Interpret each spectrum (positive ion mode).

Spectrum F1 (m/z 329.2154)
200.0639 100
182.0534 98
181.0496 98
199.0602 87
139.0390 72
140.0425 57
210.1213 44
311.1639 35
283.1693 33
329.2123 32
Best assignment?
Ion formula C17H30NO5+; adduct and structure open. The selected precursor is its M+1 isotope peak. Retention time: 552 s.

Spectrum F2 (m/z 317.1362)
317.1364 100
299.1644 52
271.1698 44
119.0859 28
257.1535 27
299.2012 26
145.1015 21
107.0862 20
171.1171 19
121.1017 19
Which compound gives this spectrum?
Likely formula C16H22O5 ([M+Na]+, ion C16H22NaO5+). Retention time: 552 s.
Assigned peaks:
- m/z 317.1364 C16H22NaO5+ (precursor)
- m/z 171.1171 C13H15+
- m/z 145.1015 C11H13+
- m/z 121.1017 C9H13+
- m/z 119.0859 C9H11+
- m/z 107.0862 C8H11+

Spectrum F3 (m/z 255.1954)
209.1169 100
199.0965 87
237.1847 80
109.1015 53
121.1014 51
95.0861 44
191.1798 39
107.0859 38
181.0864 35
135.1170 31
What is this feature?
Ion formula C15H27O3+; adduct and structure open. Retention time: 556 s.
Assigned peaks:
- m/z 237.1847 C15H25O2+
- m/z 191.1798 C14H23+
- m/z 135.1170 C10H15+
- m/z 121.1014 C9H13+
- m/z 109.1015 C8H13+
- m/z 107.0859 C8H11+
- m/z 95.0861 C7H11+

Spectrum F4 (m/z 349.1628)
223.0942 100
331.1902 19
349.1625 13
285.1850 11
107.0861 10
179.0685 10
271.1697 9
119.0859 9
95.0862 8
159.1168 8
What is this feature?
Ion formula probably C17H26NaO6+. This ion alone may not settle the call. Retention time: 564 s.
Assigned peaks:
- m/z 349.1625 C17H26NaO6+ (precursor)
- m/z 223.0942 C10H16NaO4+
- m/z 179.0685 C8H12NaO3+
- m/z 159.1168 C12H15+
- m/z 119.0859 C9H11+
- m/z 107.0861 C8H11+
- m/z 95.0862 C7H11+

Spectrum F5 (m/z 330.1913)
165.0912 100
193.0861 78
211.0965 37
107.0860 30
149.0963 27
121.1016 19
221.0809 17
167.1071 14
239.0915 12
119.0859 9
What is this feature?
Likely formula C16H24O6 ([M+NH4]+, ion C16H28NO6+). Retention time: 566 s.
Assigned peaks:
- m/z 211.0965 C11H15O4+
- m/z 167.1071 C10H15O2+
- m/z 165.0912 C10H13O2+
- m/z 149.0963 C10H13O+
- m/z 121.1016 C9H13+
- m/z 119.0859 C9H11+
- m/z 107.0860 C8H11+

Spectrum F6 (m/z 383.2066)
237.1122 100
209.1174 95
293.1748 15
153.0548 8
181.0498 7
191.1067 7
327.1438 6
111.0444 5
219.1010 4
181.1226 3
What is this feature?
Ion formula probably C20H31O7+. Retention time: 569 s.
Assigned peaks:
- m/z 293.1748 C17H25O4+
- m/z 237.1122 C13H17O4+
- m/z 209.1174 C12H17O3+
- m/z 191.1067 C12H15O2+
- m/z 181.0498 C9H9O4+
- m/z 153.0548 C8H9O3+
- m/z 111.0444 C6H7O2+

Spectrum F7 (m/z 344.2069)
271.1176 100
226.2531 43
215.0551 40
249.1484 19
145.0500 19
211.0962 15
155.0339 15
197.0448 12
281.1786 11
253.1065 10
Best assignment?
Ion formula probably C17H30NO6+. Retention time: 571 s.
Assigned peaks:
- m/z 271.1176 C13H19O6+
- m/z 249.1484 C15H21O3+
- m/z 215.0551 C9H11O6+
- m/z 211.0962 C11H15O4+
- m/z 155.0339 C7H7O4+
- m/z 145.0500 C6H9O4+

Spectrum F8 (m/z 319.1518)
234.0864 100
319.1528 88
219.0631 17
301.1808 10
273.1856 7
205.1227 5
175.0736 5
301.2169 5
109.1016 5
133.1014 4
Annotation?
Likely formula C16H24O5 ([M+Na]+, ion C16H24NaO5+). Retention time: 574 s.
Assigned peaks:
- m/z 319.1528 C16H24NaO5+ (precursor)
- m/z 234.0864 C11H15NaO4+•
- m/z 219.0631 C10H12NaO4+
- m/z 205.1227 C13H17O2+
- m/z 175.0736 C9H12NaO2+
- m/z 133.1014 C10H13+
- m/z 109.1016 C8H13+

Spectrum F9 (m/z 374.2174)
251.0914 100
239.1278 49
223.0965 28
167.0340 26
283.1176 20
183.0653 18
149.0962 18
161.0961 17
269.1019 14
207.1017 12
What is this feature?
Likely formula C18H28O7 ([M+NH4]+, ion C18H32NO7+). Much of the strong signal is not assigned to this ion. Retention time: 577 s.

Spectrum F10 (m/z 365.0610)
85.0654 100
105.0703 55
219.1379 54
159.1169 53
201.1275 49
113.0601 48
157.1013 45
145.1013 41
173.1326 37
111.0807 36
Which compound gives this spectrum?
Tentative formulas, best first: C15H18BrN4O2+ 0.50. Small ions: 159.1169 C12H15+, 157.1013 C12H13+, 145.1013 C11H13+, 113.0601 C6H9O2+, 111.0807 C7H11O+, 105.0703 C8H9+, 85.0654 C5H9O+. Retention time: 578 s.

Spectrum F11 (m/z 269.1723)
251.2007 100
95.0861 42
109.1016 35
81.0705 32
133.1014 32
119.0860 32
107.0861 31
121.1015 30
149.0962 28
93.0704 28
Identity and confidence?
Not annotated. Retention time: 580 s.

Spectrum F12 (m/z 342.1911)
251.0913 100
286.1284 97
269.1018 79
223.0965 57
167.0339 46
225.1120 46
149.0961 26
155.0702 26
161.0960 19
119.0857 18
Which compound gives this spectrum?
Likely formula C17H24O6 ([M+NH4]+, ion C17H28NO6+). Retention time: 581 s.
Assigned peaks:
- m/z 225.1120 C12H17O4+
- m/z 223.0965 C12H15O4+
- m/z 167.0339 C8H7O4+
- m/z 161.0960 C11H13O+
- m/z 155.0702 C8H11O3+
- m/z 149.0961 C10H13O+
- m/z 119.0857 C9H11+

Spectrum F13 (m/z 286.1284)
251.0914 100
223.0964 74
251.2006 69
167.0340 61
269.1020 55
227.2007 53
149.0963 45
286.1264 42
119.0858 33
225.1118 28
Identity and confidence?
Ion formula probably C13H20NO6+. Retention time: 582 s.
Assigned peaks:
- m/z 286.1264 C13H20NO6+ (precursor)
- m/z 269.1020 C13H17O6+
- m/z 251.0914 C13H15O5+
- m/z 223.0964 C12H15O4+
- m/z 167.0340 C8H7O4+
- m/z 149.0963 C10H13O+
- m/z 119.0858 C9H11+

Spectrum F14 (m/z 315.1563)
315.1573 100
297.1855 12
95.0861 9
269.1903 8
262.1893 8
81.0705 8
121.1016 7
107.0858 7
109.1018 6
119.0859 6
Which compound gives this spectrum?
Small ions: 121.1016 C9H13+, 119.0859 C9H11+, 109.1018 C8H13+, 107.0858 C8H11+, 95.0861 C7H11+, 81.0705 C6H9+. Retention time: 586 s.

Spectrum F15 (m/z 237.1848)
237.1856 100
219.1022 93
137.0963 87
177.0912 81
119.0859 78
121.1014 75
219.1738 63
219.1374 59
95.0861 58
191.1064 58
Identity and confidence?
Likely formula C15H24O2 ([M+H]+, ion C15H25O2+). Retention time: 588 s.
Assigned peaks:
- m/z 237.1856 C15H25O2+ (precursor)
- m/z 137.0963 C9H13O+
- m/z 121.1014 C9H13+
- m/z 119.0859 C9H11+
- m/z 95.0861 C7H11+

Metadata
Source given for the study: environmental samples
Instrument: Q Exactive
Preparation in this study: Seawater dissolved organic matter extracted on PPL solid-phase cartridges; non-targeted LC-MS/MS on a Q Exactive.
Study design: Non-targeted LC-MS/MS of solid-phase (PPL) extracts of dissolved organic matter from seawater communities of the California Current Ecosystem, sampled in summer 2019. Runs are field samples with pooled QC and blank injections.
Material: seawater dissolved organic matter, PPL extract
Extract: PPL solid-phase extraction
Setting: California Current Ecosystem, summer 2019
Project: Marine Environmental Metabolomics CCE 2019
